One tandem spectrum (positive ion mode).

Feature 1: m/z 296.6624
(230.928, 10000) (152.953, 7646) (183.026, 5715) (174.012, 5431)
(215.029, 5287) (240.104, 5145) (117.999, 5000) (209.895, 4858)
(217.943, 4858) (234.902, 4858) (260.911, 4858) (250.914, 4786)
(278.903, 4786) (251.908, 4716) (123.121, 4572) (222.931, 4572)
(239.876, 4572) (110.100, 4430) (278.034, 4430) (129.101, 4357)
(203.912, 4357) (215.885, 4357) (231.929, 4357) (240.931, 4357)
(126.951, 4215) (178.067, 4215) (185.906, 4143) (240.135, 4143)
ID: Likely inorganic or metal-containing ion. (p = 0.65). Observed at 1.5 min.

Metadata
Sample origin: Homo sapiens
Mass spectrometer: maXis
Preparation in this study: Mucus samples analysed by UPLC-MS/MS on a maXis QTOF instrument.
Material: sinus mucus
Dataset: CF sinusitis samples
Tags: cystic fibrosis, sinusitis, sputum
